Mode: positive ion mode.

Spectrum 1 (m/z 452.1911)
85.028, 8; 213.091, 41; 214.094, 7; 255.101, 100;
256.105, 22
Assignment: Ion formula probably C22H30NO9+. This ion alone may not settle the call. Retention 180 s.

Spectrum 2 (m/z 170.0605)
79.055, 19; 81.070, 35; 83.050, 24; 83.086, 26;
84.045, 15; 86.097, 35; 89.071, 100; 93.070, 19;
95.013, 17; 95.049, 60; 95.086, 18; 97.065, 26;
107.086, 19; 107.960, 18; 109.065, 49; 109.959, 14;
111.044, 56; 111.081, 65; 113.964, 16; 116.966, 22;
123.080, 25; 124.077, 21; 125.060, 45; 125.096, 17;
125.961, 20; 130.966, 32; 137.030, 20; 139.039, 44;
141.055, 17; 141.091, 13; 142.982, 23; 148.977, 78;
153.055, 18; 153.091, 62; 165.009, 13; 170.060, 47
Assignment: Ion formula probably C11H8NO+. This ion alone may not settle the call. Much of the strong signal is not assigned to this ion. Retention 41 s.

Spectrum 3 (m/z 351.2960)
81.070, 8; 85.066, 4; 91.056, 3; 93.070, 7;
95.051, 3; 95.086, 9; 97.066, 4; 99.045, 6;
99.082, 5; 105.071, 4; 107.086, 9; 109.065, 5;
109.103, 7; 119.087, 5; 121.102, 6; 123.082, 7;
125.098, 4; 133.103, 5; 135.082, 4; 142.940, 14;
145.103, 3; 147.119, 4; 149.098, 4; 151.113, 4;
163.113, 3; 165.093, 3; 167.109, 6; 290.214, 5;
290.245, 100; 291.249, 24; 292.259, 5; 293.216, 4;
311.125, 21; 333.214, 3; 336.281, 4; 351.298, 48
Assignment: By mass alone: 121.102 C9H13+, 107.086 C8H11+, 95.086 C7H11+, 93.070 C7H9+, 81.070 C6H9+. Retention 297 s.

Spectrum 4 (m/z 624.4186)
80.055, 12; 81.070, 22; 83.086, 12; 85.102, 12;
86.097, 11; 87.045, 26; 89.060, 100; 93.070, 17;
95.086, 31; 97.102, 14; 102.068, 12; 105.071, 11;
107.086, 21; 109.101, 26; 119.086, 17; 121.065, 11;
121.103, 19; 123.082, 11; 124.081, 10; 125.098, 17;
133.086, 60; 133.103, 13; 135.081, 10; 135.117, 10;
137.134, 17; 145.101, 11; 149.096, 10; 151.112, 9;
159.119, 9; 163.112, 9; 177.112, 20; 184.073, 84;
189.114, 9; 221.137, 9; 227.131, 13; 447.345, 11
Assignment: By mass alone: 133.086 C6H13O3+, 109.101 C8H13+, 95.086 C7H11+, 89.060 C4H9O2+, 87.045 C4H7O2+. Retention 322 s.

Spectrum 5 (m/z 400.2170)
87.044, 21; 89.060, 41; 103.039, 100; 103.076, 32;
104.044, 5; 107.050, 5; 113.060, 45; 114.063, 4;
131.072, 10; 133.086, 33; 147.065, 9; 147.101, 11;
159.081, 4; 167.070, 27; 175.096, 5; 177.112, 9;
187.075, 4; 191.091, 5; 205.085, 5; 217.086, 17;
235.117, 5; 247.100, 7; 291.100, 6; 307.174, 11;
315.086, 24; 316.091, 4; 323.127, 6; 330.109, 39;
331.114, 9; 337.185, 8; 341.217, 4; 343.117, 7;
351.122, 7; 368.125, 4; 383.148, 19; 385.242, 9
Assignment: Main product ions: 133.086 C6H13O3+, 113.060 C6H9O2+, 103.039 C4H7O3+, 89.060 C4H9O2+. Ion formula probably C16H34NO10+. Retention 137 s.

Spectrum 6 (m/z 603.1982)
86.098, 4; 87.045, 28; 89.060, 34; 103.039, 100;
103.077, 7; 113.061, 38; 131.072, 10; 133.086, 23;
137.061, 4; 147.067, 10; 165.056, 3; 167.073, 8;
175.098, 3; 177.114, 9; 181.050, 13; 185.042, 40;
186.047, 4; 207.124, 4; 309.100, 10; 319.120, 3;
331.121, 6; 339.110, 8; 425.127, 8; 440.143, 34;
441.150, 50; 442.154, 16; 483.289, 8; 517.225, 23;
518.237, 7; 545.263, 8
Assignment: By mass alone: 133.086 C6H13O3+, 103.039 C4H7O3+, 89.060 C4H9O2+, 87.045 C4H7O2+. Retention 160 s.

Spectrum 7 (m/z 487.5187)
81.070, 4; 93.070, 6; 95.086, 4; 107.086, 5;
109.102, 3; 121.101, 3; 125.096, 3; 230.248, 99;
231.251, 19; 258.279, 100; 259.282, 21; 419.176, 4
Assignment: By mass alone: 107.086 C8H11+, 93.070 C7H9+. Retention 307 s.

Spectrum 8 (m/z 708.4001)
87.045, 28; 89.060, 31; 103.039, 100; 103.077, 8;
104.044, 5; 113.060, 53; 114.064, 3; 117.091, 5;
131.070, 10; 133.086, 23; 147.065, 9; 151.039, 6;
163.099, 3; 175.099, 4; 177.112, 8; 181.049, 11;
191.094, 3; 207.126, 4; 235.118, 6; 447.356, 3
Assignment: Peaks explained: 113.060 C6H9O2+, 103.039 C4H7O3+. Likely formula C30H58O17 ([M+NH4]+, ion C30H62NO17+). Likely class: Carboxylic acids and derivatives. Retention 172 s.
Ranked candidates for C30H58O17 [M+NH4]+: COC(=O)CCOCCOCCOCCOCCOCCOCCOCCOCCOCCOCCOCCOCCOCC(=O)O: 30%; COC(=O)COCCOCCOCCOCCOCCOCCOCCOCCOCCOCCOCCOCCOCC(=O)OC: 9%; CC(=O)OCCOCCOCCOCCOCCOCCOCCOCCOCCOCCOCCOCCOCCOCC(=O)O (in silico): 6%; something else: 55%

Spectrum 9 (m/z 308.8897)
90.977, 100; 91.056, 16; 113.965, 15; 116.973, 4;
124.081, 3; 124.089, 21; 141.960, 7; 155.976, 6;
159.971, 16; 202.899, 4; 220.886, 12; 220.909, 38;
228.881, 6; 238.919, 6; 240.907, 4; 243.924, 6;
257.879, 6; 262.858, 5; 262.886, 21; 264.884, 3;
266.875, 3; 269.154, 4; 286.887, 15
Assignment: Likely inorganic or metal-containing ion. Retention 469 s.

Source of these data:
Listed for the study as a whole: Homo sapiens, environmental samples
MS platform: Orbitrap (Q-Exactive)
Study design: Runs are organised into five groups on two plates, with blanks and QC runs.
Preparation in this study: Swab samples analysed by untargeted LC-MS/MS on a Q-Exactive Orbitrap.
This injection: material: swab
MassIVE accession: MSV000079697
